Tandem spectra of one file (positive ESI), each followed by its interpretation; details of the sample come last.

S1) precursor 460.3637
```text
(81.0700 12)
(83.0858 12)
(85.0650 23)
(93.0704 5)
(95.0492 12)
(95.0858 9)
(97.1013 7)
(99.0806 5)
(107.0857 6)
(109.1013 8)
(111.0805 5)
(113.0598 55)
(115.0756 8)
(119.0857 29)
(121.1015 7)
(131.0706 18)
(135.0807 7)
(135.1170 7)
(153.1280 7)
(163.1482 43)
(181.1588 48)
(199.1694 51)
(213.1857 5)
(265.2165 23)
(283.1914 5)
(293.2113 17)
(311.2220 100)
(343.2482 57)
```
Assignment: Tentative composition C25H50NO6+. A better scan would help confirm this. (p = 0.72). Observed at 11.3 min.

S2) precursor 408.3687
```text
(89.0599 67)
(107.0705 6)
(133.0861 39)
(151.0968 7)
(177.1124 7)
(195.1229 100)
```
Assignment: Tentatively 2-[2-[2-(2-tetradecoxyethoxy)ethoxy]ethoxy]ethanol, CCCCCCCCCCCCCCOCCOCCOCCOCCO or a related isomer (C22H46O5, [M+NH4]+). (p = 0.64). Observed at 11.4 min.
Chance of each structure for C22H46O5 [M+NH4]+: 2-[2-[2-(2-tetradecoxyethoxy)ethoxy]ethoxy]ethanol, CCCCCCCCCCCCCCOCCOCCOCCOCCO, p=0.64 | not listed, p=0.36

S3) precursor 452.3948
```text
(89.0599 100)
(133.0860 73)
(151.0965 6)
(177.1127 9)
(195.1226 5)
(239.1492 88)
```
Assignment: [M+NH4]+ of C24H50O6; probably CCCCCCCCCCCCCCOCCOCCOCCOCCOCCO or a near isomer. (p = 0.75). Observed at 11.4 min.
Chance of each structure for C24H50O6 [M+NH4]+: CCCCCCCCCCCCCCOCCOCCOCCOCCOCCO, p=0.75 | not listed, p=0.25

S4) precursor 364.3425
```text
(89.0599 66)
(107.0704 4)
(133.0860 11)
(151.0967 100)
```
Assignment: Tentatively 2-[2-(2-tetradecoxyethoxy)ethoxy]ethanol, CCCCCCCCCCCCCCOCCOCCOCCO or a related isomer (C20H42O4, [M+NH4]+). Likely class: Organooxygen compounds. (p = 0.70). Observed at 11.4 min.
Chance of each structure for C20H42O4 [M+NH4]+: 2-[2-(2-tetradecoxyethoxy)ethoxy]ethanol, CCCCCCCCCCCCCCOCCOCCOCCO, p=0.70 | not listed, p=0.30

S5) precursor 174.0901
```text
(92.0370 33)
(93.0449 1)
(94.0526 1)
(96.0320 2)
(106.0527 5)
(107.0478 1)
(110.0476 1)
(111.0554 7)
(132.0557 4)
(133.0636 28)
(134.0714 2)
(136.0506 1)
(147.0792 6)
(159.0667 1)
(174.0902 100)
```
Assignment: Mass differences fit HCN to 147.0792. By mass alone: 134.0714 C7H8N3+, 132.0557 C7H6N3+. Observed at 11.4 min.

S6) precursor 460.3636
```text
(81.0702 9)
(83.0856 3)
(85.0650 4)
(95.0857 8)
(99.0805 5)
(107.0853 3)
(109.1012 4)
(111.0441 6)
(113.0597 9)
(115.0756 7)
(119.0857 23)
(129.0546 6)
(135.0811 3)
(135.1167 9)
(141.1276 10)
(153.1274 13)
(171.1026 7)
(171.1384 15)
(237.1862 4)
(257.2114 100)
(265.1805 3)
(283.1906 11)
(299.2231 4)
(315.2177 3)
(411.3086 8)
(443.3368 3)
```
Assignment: C25H50NO6+; most likely C25H46O6 as [M+NH4]+. No structure assigned. (p = 0.82). Observed at 11.5 min.

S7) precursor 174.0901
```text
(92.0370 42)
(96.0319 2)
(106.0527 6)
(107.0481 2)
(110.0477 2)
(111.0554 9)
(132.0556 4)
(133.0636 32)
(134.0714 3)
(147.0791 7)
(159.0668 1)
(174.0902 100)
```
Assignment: Mass differences fit HCN to 147.0791. By mass alone: 134.0714 C7H8N3+, 132.0556 C7H6N3+. Observed at 11.6 min.

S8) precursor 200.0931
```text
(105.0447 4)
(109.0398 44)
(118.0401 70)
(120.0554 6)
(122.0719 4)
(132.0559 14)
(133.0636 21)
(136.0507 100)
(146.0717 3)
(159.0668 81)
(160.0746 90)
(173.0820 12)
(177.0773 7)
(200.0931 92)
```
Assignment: Mass differences fit HCN to 173.0820. The ion is C10H10N5+. (p = 0.93). Observed at 11.6 min.

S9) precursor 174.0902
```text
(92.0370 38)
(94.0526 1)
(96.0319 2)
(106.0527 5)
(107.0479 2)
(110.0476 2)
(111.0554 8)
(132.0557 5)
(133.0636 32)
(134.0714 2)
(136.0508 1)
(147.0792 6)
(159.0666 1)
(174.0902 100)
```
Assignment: Mass differences fit HCN to 147.0792. By mass alone: 134.0714 C7H8N3+, 132.0557 C7H6N3+. Observed at 11.6 min.

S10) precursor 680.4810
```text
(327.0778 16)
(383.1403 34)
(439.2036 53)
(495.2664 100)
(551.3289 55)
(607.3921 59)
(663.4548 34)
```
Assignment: Mass differences fit NH3 to 663.4548. [M+NH4]+ of C42H63O4P, probably Tris(2,4-di-tert-butylphenyl)phosphate, CC(C)(C)c1ccc(OP(=O)(Oc2ccc(C(C)(C)C)cc2C(C)(C)C)Oc2ccc(C(C)(C)C)cc2C(C)(C)C)c(C(C)(C)C)c1. (p = 0.84). Observed at 11.7 min.
Chance of each structure for C42H63O4P [M+NH4]+: Tris(2,4-di-tert-butylphenyl)phosphate, CC(C)(C)c1ccc(OP(=O)(Oc2ccc(C(C)(C)C)cc2C(C)(C)C)Oc2ccc(C(C)(C)C)cc2C(C)(C)C)c(C(C)(C)C)c1, p=0.84 | not listed, p=0.16

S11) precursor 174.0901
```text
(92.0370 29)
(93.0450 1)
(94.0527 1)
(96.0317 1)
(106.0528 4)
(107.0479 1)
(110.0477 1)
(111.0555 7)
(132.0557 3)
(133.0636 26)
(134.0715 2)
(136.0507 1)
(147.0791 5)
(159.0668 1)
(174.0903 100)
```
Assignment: Mass differences fit HCN to 147.0791. By mass alone: 134.0715 C7H8N3+, 132.0557 C7H6N3+. Observed at 11.7 min.

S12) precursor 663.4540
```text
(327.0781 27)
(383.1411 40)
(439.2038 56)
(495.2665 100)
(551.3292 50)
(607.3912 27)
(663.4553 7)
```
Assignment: Mass differences fit C4H8 to 607.3912. [M+H]+ of C42H63O4P, probably Tris(2,4-di-tert-butylphenyl)phosphate, CC(C)(C)c1ccc(OP(=O)(Oc2ccc(C(C)(C)C)cc2C(C)(C)C)Oc2ccc(C(C)(C)C)cc2C(C)(C)C)c(C(C)(C)C)c1. (p = 0.77). Observed at 11.7 min.
Chance of each structure for C42H63O4P [M+H]+: Tris(2,4-di-tert-butylphenyl)phosphate, CC(C)(C)c1ccc(OP(=O)(Oc2ccc(C(C)(C)C)cc2C(C)(C)C)Oc2ccc(C(C)(C)C)cc2C(C)(C)C)c(C(C)(C)C)c1, p=0.77 | tris(3,5-ditert-butylphenyl) phosphate, CC(C)(C)c1cc(OP(=O)(Oc2cc(C(C)(C)C)cc(C(C)(C)C)c2)Oc2cc(C(C)(C)C)cc(C(C)(C)C)c2)cc(C(C)(C)C)c1, p=0.04 | not listed, p=0.19

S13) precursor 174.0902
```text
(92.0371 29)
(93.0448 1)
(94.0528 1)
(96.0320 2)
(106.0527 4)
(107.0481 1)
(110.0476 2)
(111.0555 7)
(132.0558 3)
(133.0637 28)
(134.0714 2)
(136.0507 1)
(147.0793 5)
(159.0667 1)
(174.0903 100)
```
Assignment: Mass differences fit HCN to 147.0793. By mass alone: 134.0714 C7H8N3+, 132.0558 C7H6N3+. Observed at 11.9 min.

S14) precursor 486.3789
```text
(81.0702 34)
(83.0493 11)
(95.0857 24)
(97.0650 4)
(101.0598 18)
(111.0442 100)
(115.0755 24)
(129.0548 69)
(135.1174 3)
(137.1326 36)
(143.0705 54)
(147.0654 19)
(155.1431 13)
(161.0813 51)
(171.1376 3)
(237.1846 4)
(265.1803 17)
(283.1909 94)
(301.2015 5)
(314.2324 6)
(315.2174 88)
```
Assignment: C27H52NO6+; most likely C27H48O6 as [M+NH4]+. No structure assigned. (p = 0.72). Observed at 11.9 min.

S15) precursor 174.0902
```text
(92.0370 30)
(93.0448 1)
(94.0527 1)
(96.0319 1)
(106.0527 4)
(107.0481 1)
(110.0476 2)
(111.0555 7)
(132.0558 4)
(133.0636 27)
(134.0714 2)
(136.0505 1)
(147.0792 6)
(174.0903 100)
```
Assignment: Mass differences fit HCN to 147.0792. By mass alone: 134.0714 C7H8N3+, 132.0558 C7H6N3+. Observed at 12.0 min.

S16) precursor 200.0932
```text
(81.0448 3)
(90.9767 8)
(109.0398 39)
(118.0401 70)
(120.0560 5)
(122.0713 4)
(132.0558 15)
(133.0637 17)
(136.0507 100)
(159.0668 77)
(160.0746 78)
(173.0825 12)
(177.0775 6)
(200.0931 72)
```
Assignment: Mass differences fit HCN to 173.0825. The ion is C10H10N5+. (p = 0.93). Observed at 12.0 min.

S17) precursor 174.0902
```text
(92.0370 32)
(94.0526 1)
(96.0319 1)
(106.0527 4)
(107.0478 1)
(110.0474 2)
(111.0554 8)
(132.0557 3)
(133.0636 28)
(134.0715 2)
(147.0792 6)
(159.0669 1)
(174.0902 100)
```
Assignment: Mass differences fit HCN to 147.0792. By mass alone: 134.0715 C7H8N3+, 132.0557 C7H6N3+. Observed at 12.1 min.

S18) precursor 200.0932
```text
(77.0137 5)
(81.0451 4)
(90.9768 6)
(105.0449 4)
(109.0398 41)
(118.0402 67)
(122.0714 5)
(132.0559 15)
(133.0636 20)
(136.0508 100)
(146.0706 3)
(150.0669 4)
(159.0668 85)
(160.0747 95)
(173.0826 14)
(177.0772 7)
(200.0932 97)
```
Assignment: Mass differences fit HCN to 173.0826. The ion is C10H10N5+. (p = 0.93). Observed at 12.1 min.

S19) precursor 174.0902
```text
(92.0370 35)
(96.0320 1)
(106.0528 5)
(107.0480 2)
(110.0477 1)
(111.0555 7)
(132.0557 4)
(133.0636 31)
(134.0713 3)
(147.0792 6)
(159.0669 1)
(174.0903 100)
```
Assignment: Mass differences fit HCN to 147.0792. By mass alone: 134.0713 C7H8N3+, 132.0557 C7H6N3+. Observed at 12.2 min.

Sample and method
Source given for the study: environmental samples
Mass spectrometer: Q Exactive
Setting: coral reef
Material: reef water dissolved organic matter
Data set: Moorea2021 Diel PearlJam Recharge
Keywords: Coral reefs, DOM
